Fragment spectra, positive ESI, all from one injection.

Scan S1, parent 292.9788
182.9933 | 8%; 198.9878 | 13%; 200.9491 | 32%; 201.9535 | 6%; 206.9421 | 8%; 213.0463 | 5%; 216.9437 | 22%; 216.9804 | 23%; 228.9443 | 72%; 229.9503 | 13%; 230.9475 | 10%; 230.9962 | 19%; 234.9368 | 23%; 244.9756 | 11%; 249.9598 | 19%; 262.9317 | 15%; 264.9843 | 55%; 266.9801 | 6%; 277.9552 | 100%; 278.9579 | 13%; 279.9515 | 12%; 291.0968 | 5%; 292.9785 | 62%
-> Likely inorganic or metal-containing ion. (p = 0.80). tR 10.7 min.

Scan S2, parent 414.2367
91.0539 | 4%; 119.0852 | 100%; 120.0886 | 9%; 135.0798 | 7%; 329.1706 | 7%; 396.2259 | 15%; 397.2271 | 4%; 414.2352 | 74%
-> Precursor loses H2O to 396.2259. Formula candidates: C23H32N3O4+ (score 0.76, explains 92%). The first would be C23H31N3O4 as [M+H]+. Assuming C23H32N3O4+: fragment formulas: 396.2259 C23H30N3O3+, 135.0798 C9H11O+, 119.0852 C9H11+. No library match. tR 10.8 min.

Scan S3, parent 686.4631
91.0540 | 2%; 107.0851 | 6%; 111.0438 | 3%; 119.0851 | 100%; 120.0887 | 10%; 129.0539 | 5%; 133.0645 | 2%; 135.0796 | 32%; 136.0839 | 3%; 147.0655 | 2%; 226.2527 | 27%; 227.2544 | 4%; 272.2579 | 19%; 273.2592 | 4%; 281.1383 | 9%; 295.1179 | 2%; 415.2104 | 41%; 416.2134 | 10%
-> Fragments with one fitting formula: 119.0851 C9H11+, 107.0851 C8H11+. Formula: undetermined. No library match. tR 10.8 min.

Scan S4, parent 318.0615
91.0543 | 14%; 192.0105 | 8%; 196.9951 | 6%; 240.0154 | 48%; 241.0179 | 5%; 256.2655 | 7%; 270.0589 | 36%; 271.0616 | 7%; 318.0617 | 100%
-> Precursor loses CH4S to 270.0589, C6H6 to 240.0154. Fragments with one fitting formula: 91.0543 C7H7+. Formula candidates: C16H16NO2S2+ (score 0.34, explains 91%); C12H16NO7S+ (score 0.19, explains 83%). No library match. tR 10.5 min.

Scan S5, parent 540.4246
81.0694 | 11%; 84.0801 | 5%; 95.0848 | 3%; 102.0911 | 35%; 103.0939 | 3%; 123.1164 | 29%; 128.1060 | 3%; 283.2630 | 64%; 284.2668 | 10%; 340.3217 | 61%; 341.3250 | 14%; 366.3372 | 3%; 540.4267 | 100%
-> C31H58NO6+; most likely C31H57NO6 as [M+H]+. No structure assigned. Likely class: Fatty Acyls. (p = 0.80). tR 14.0 min.
Possible structures for C31H57NO6 [M+H]+ (probability): CCCCCCCCCCCCCCCC(=O)OCCN1C(C)(C)CC(OC(=O)CCC(=O)O)CC1(C)C (in silico) 23%; none of these 77%
Annotated peaks: m/z 540.4267 C31H58NO6+ (precursor); m/z 366.3372 C23H44NO2+; m/z 340.3217 C21H42NO2+; m/z 283.2630 C18H35O2+; m/z 128.1060 C7H14NO+; m/z 123.1164 C9H15+; m/z 102.0911 C5H12NO+; m/z 95.0848 C7H11+; m/z 84.0801 C5H10N+; m/z 81.0694 C6H9+

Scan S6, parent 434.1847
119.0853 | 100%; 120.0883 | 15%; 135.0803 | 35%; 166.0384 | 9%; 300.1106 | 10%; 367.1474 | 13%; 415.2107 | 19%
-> Fragments with one fitting formula: 119.0853 C9H11+. Formula: undetermined. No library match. tR 10.2 min.

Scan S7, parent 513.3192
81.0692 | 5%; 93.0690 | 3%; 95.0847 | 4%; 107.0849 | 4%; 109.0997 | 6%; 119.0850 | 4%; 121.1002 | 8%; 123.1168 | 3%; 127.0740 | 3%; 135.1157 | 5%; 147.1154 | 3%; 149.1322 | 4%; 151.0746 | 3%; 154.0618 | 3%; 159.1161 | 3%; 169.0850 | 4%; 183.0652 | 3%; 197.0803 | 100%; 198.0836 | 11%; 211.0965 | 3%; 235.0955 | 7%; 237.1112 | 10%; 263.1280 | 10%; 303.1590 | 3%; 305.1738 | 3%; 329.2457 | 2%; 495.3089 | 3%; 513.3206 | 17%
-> Formula candidates: C31H45O6+ (score 0.89, explains 94%). Assuming C31H45O6+: fragments: 263.1280 C15H19O4+, 237.1112 C13H17O4+, 235.0955 C13H15O4+, 197.0803 C10H13O4+, 135.1157 C10H15+, 121.1002 C9H13+, 119.0850 C9H11+, 109.0997 C8H13+, 81.0692 C6H9+. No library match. tR 14.9 min.

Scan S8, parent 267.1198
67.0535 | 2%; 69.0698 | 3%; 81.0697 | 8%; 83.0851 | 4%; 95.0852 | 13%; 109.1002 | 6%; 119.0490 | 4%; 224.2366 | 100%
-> Fragments with one fitting formula: 95.0852 C7H11+, 81.0697 C6H9+. Formula: undetermined. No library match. tR 9.9 min.

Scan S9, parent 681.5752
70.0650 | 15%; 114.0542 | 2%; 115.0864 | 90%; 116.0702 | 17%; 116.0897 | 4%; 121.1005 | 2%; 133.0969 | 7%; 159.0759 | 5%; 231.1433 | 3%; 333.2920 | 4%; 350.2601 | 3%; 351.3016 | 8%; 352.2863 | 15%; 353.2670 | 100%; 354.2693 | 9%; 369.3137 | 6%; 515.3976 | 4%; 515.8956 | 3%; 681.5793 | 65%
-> [M+H]+ of C40H76N2O6; a weak lead is CCCCCCCCCCCCCC(CC(=O)NC(CCCN)C(=O)O)OC(=O)C(O)CCCCCCCCC1CC1CCCCCC or something close to it. (p = 0.51). tR 14.6 min.
Possible structures for C40H76N2O6 [M+H]+ (probability): CCCCCCCCCCCCCC(CC(=O)NC(CCCN)C(=O)O)OC(=O)C(O)CCCCCCCCC1CC1CCCCCC 32%; CCCCCCCCCCCCCC(CC(=O)NC(CCCN)C(=O)O)OC(=O)CC(O)CCCCCCCC1CC1CCCCCC 32%; none of these 36%
Annotated peaks: m/z 681.5793 C40H77N2O6+ (precursor); m/z 369.3137 C26H41O+; m/z 353.2670 C21H37O4+; m/z 352.2863 C24H36N2+•; m/z 159.0759 C6H11N2O3+; m/z 133.0969 C5H13N2O2+; m/z 116.0702 C5H10NO2+; m/z 115.0864 C5H11N2O+; m/z 70.0650 C4H8N+

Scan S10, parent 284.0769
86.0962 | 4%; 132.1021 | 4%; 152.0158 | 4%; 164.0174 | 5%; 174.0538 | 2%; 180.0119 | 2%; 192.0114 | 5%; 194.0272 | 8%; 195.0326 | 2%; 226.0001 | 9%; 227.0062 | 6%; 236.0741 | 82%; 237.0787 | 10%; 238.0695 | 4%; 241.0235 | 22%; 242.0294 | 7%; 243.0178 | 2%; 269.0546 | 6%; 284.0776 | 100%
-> C13H18NO2S2+; most likely C13H17NO2S2 as [M+H]+. No structure assigned. (p = 0.85). tR 10.4 min.
Annotated peaks: m/z 284.0776 C13H18NO2S2+ (precursor); m/z 241.0235 C10H11NO2S2+•; m/z 238.0695 C12H16NS2+ (loss of CH2O2); m/z 236.0741 C12H14NO2S+ (loss of CH4S); m/z 226.0001 C9H8NO2S2+ (loss of C4H10); m/z 194.0272 C9H8NO2S+ (loss of C4H10S); m/z 192.0114 C9H6NO2S+ (loss of C4H12S); m/z 152.0158 C7H6NOS+; m/z 132.1021 C6H14NO2+; m/z 86.0962 C5H12N+

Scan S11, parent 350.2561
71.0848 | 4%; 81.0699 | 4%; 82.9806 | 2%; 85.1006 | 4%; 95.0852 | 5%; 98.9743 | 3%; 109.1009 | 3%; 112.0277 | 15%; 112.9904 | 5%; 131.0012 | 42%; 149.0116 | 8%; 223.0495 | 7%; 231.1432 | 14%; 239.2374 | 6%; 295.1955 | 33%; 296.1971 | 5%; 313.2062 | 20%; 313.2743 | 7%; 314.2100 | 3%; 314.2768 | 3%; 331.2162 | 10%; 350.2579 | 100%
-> Fragments with one fitting formula: 109.1009 C8H13+, 95.0852 C7H11+, 85.1006 C6H13+, 81.0699 C6H9+, 71.0848 C5H11+. Formula: undetermined. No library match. tR 14.7 min.

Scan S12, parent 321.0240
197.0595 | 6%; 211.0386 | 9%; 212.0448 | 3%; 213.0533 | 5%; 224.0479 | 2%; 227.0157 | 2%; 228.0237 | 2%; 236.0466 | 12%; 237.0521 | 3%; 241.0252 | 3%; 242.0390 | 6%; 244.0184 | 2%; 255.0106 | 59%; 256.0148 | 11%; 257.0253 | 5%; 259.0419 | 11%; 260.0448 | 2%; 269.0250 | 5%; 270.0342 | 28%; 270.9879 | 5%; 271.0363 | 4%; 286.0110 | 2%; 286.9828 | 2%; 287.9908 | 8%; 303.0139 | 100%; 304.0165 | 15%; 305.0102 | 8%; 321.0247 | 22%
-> Likely metal adduct ion. (p = 0.56). tR 9.9 min.

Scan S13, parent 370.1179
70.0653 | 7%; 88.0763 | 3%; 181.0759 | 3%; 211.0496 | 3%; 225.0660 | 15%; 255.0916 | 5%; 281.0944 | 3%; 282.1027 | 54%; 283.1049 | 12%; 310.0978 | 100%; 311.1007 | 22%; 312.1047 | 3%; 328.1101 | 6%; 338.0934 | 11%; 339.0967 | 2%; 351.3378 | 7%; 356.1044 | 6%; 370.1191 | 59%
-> Composition C22H16N3O3+; not identified further. tR 11.9 min.

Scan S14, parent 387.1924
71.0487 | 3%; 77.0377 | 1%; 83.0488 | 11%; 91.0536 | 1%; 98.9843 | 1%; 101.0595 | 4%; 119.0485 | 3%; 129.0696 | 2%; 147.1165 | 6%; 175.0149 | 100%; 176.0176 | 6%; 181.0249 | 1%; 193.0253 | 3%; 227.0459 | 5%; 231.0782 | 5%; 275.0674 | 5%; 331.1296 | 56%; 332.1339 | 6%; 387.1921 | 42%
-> Tentative composition C21H27N2O5+. tR 10.0 min.

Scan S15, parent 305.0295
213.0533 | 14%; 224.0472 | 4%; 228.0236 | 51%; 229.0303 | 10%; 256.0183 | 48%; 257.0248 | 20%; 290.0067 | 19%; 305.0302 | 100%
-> Formula candidates: C15H13O3S2+ (score 0.43, explains 100%). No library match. tR 10.7 min.

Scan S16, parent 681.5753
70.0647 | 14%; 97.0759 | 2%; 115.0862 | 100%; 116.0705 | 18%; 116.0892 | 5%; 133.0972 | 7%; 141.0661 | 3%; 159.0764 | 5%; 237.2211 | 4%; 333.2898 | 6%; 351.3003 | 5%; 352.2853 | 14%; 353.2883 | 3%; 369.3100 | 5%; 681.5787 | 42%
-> [M+H]+ of C40H76N2O6; a weak lead is CCCCCCCCCCCCCC(CC(=O)NC(CCCN)C(=O)O)OC(=O)CC(O)CCCCCCCC1CC1CCCCCC or something close to it. Likely class: Carboxylic acids and derivatives. (p = 0.53). tR 13.9 min.
Possible structures for C40H76N2O6 [M+H]+ (probability): CCCCCCCCCCCCCC(CC(=O)NC(CCCN)C(=O)O)OC(=O)C(O)CCCCCCCCC1CC1CCCCCC 30%; CCCCCCCCCCCCCC(CC(=O)NC(CCCN)C(=O)O)OC(=O)CC(O)CCCCCCCC1CC1CCCCCC 30%; none of these 40%
Annotated peaks: m/z 681.5787 C40H77N2O6+ (precursor); m/z 369.3100 C21H41N2O3+; m/z 352.2853 C21H38NO3+; m/z 351.3003 C21H39N2O2+; m/z 333.2898 C21H37N2O+; m/z 159.0764 C6H11N2O3+; m/z 133.0972 C5H13N2O2+; m/z 116.0705 C5H10NO2+; m/z 115.0862 C5H11N2O+; m/z 70.0647 C4H8N+

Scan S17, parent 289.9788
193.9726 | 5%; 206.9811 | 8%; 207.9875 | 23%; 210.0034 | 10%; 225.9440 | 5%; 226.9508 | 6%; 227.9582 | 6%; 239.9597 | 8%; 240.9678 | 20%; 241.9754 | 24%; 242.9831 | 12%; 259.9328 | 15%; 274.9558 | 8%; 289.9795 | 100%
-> Likely inorganic or metal-containing ion. (p = 0.80). tR 10.0 min.

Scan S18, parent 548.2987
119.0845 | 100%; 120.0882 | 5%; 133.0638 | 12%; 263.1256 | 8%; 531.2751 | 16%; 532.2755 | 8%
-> Precursor loses NH3 to 531.2751. Formula candidates: C25H46N3O8S+ (score 0.13, explains 100%). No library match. tR 15.4 min.

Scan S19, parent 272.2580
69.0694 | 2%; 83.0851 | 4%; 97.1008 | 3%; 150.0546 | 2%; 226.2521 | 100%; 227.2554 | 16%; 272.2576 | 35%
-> [M+H]+ of C16H33NO2; a weak lead is 2-aminohexadecanoic acid, CCCCCCCCCCCCCCC(N)C(=O)O or something close to it. Likely class: Carboxylic acids and derivatives. (p = 0.53). tR 10.7 min.
Possible structures for C16H33NO2 [M+H]+ (probability): 2-aminohexadecanoic acid, CCCCCCCCCCCCCCC(N)C(=O)O 53%; none of these 47%
Annotated peaks: m/z 272.2576 C16H34NO2+ (precursor); m/z 226.2521 C15H32N+ (loss of CH2O2); m/z 83.0851 C6H11+

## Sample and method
Source: Burkholderia
Instrument: impact
Sample: strain: Burkholderia cenocepacia C5424; extract: ethyl acetate; time: 48 h; medium: LB
Project: Burkholderia trimethoprim LB
